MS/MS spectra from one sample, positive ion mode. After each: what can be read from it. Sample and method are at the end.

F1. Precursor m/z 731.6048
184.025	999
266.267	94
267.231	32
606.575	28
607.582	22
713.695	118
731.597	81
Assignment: Ion formula C41H84N2O6P+; adduct and structure open. This scan alone may not settle the call. Elutes at 3280 s.

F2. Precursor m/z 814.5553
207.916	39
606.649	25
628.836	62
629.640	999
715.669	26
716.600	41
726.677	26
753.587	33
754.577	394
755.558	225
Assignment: Tentative composition C44H81NO10P+. This scan alone may not settle the call. Some main peaks are unassigned, so the spectrum may be mixed. Elutes at 3240 s.

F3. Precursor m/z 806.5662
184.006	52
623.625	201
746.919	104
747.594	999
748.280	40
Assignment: Tentative composition C46H81NO8P+. Elutes at 3217 s.

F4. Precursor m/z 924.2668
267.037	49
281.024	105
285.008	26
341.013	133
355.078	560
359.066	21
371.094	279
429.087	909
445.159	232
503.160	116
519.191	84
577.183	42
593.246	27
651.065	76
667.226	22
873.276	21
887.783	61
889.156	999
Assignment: Reads as siloxane background ion. This scan alone may not settle the call. Estimated probability 0.93. Elutes at 3259 s.

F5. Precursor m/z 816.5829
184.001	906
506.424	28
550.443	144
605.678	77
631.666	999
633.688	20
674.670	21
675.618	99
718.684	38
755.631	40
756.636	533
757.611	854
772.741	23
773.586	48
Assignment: Tentative composition C46H84NNaO7P+. This ion alone may not settle the call. Some main peaks are unassigned, so the spectrum may be mixed. Elutes at 3275 s.

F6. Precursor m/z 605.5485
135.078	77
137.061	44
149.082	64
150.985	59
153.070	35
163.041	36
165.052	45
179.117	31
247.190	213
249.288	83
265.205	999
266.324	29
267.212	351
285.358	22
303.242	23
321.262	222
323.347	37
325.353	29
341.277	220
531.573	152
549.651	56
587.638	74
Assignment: Ion formula C39H73O4+; adduct and structure open. This scan alone may not settle the call. Elutes at 3273 s.

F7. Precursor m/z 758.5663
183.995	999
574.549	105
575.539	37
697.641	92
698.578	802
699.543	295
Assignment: Tentatively the lipid PC 34:2 (C42H80NO8P, [M+H]+). This scan alone may not settle the call. Estimated probability 0.67. Elutes at 3293 s.

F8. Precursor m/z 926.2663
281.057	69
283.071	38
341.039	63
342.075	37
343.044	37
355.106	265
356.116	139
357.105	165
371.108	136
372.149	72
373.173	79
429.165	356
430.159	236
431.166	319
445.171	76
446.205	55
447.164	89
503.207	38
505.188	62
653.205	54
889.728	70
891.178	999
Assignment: Reads as siloxane background ion. This scan alone may not settle the call. Estimated probability 0.93. Elutes at 3262 s.

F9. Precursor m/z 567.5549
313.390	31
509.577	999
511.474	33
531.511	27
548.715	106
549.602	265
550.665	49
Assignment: Reads as inorganic or metal-containing ion. This scan alone may not settle the call. Estimated probability 0.78. Elutes at 3261 s.

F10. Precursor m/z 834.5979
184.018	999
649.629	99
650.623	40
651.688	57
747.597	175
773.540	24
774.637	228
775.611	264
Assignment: Tentative composition C48H85NO8P+. Some main peaks are unassigned, so the spectrum may be mixed. Elutes at 3279 s.

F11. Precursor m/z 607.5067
91.054	152	C7H7+
93.070	280	C7H9+
95.085	619	C7H11+
96.089	81
97.065	208	C6H9O+
97.101	310	C7H13+
105.070	125	C8H9+
107.085	298	C8H11+
109.101	389	C8H13+
111.117	134	C8H15+
119.086	122	C9H11+
121.101	418	C9H13+
123.117	160	C9H15+
131.086	114	C10H11+
133.101	79	C10H13+
135.117	340	C10H15+
145.101	76	C11H13+
149.132	130	C11H17+
265.251	69
279.268	999	C19H35O+
495.267	103
607.501	230
Assignment: Tentative composition C41H67O3+. Elutes at 3287 s.

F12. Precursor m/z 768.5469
95.085	39
109.101	26
125.000	22
146.982	999	C2H5NaO4P+
184.074	700
185.077	41
251.237	20
453.238	34
467.254	24
563.505	447	C36H67O4+
564.508	129
585.486	531
586.490	156
627.527	60
670.476	34
709.479	111	C38H71NaO8P+ (loss of C3H9N)
710.482	35
768.557	31	C41H80NNaO8P+ precursor
Assignment: Tentative composition C41H80NNaO8P+. Likely class: Glycerophospholipids. Estimated probability 0.74. Elutes at 3229 s.

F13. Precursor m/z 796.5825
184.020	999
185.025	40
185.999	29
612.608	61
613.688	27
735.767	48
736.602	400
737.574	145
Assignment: Tentative composition C45H83NO8P+. This scan alone may not settle the call. Elutes at 3278 s.

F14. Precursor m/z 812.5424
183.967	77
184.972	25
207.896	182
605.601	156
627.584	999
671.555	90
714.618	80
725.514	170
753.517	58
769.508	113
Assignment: Ion formula C44H79NO10P+; adduct and structure open. This scan alone may not settle the call. Elutes at 3222 s.

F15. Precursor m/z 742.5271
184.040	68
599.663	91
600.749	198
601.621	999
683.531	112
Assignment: Ion formula C41H75NO8P+; adduct and structure open. The selected precursor is its M+2 isotope peak. Elutes at 3218 s.

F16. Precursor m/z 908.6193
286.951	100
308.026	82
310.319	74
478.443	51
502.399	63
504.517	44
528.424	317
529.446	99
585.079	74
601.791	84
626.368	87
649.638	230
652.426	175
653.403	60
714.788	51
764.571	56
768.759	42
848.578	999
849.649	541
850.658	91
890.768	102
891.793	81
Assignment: Tentative composition C47H91NO13P+. Elutes at 3264 s.

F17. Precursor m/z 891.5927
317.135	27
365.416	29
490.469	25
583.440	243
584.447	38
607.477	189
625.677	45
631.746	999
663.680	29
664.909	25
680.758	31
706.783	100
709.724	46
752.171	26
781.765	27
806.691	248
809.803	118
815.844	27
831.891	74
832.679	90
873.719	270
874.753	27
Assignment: Tentative composition C47H88O13P+. This ion alone may not settle the call. Some main peaks are unassigned, so the spectrum may be mixed. Elutes at 3219 s.

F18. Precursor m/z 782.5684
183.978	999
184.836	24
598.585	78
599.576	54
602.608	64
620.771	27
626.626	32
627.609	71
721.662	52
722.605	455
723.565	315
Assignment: Tentative composition C44H81NO8P+. This scan alone may not settle the call. Elutes at 3271 s.

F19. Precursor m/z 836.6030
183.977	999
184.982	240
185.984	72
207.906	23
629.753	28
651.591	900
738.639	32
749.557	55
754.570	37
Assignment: Tentative composition C48H85NO8P+. The selected precursor is its M+2 isotope peak. Estimated probability 0.55. Elutes at 3221 s.

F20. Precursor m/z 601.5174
93.070	258	C7H9+
95.085	861	C7H11+
97.101	281	C7H13+
107.085	266	C8H11+
109.101	633	C8H13+
111.117	149	C8H15+
121.101	503	C9H13+
123.117	360	C9H15+
133.101	155	C10H13+
135.117	445	C10H15+
137.133	158	C10H17+
147.117	107	C11H15+
149.133	260	C11H17+
151.148	87	C11H19+
153.128	89	C10H17O+
161.133	117	C12H17+
163.148	148	C12H19+
175.148	105	C13H19+
247.242	126	C18H31+
263.237	206	C18H31O+
265.253	245	C18H33O+
601.519	999	C39H69O4+ precursor
Assignment: Ion C39H69O4+, likely [M+H-H2O]+ of C39H70O5; structure open. Estimated probability 0.84. Elutes at 3265 s.

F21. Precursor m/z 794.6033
125.000	23
146.982	70
184.074	999	C5H15NO4P+
185.077	198
186.078	59
589.520	38
611.502	102
735.495	47
Assignment: Likely the lipid PC O-38:5 (C46H84NO7P, [M+H]+). Estimated probability 0.84. Elutes at 3268 s.

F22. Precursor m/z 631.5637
93.070	100	C7H9+
95.085	690	C7H11+
97.065	97	C6H9O+
97.101	214	C7H13+
107.085	100	C8H11+
109.101	495	C8H13+
111.117	125	C8H15+
119.086	69	C9H11+
121.101	170	C9H13+
123.117	242	C9H15+
133.101	108	C10H13+
135.117	105	C10H15+
137.133	118	C10H17+
147.117	86	C11H15+
149.132	51	C11H17+
161.133	152	C12H17+
175.148	85	C13H19+
267.268	88	C18H35O+
273.258	127	C20H33+
341.305	999	C21H41O3+
395.316	122	C24H43O4+
631.566	640	C41H75O4+ precursor
Assignment: Ion C41H75O4+, likely [M+H-H2O]+ of C41H76O5; structure open. Likely class: Glycerolipids. Estimated probability 0.91. Elutes at 3263 s.

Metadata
Sample origin: Homo sapiens
Instrument: LTQ Orbitrap Velos
Material: Calu-3 2B4 cells
Time: 3 hours
Treatment: MERS-CoV expressing RFP infection
Method: lipidomics, positive mode
Project: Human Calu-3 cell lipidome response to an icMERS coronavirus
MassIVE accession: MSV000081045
